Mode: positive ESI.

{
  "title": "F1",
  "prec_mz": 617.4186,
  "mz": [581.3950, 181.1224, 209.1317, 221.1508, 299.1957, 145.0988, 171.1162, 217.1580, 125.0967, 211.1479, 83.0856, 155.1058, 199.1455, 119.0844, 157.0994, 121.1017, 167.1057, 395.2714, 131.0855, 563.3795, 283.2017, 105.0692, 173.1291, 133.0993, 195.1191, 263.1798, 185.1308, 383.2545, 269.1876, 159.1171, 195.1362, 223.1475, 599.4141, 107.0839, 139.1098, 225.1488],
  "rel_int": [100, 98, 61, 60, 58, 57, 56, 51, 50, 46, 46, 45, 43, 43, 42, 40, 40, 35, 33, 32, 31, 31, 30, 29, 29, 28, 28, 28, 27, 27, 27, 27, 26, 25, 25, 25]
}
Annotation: C40H57O5+; most likely C40H56O5 as [M+H]+. No structure assigned. Retention time: 556 s.

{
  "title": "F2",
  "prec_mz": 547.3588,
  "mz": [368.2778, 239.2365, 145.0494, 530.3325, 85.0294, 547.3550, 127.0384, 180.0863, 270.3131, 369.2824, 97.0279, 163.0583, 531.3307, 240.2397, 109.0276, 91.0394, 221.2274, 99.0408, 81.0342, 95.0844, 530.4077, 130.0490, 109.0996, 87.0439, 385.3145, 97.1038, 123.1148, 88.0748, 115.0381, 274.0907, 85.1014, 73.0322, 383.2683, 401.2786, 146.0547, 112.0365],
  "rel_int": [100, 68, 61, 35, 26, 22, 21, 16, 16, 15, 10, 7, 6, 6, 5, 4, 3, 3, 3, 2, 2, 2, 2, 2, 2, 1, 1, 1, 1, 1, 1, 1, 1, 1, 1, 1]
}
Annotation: Losses from the precursor: NH3 to 530.3325. Fragments with one fitting formula: 127.0384 C6H7O3+. Retention time: 560 s.

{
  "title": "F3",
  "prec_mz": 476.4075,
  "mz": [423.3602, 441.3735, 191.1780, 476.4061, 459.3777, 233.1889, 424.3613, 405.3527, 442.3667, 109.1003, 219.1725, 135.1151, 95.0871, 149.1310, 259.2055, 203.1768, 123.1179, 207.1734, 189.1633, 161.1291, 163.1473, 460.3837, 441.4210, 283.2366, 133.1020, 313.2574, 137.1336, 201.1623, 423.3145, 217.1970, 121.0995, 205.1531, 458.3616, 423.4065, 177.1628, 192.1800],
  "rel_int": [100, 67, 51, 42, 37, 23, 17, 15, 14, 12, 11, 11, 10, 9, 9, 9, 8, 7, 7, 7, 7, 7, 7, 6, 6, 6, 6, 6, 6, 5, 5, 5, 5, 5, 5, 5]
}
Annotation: C30H54NO3+; most likely C30H50O3 as [M+NH4]+. No structure assigned. A better scan would help confirm this. Retention time: 557 s.
Fragment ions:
- 109.1003: C8H13+
- 163.1473: C12H19+
- 177.1628: C13H21+
- 189.1633: C14H21+
- 191.1780: C14H23+
- 201.1623: C15H21+
- 207.1734: C14H23O+
- 219.1725: C15H23O+
- 233.1889: C16H25O+
- 259.2055: C18H27O+
- 423.3602: C30H47O+
- 442.3667: C29H48NO2+
- 476.4061: precursor

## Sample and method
Source given for the study: eudicotyledons
Acquired on: Maxis II q-TOF
Preparation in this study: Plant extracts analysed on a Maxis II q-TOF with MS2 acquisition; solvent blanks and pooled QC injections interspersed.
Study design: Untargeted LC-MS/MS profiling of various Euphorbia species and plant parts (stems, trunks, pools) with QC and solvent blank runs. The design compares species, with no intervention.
Study: Various plant parts
Keywords: Euphorbia, LC-MS
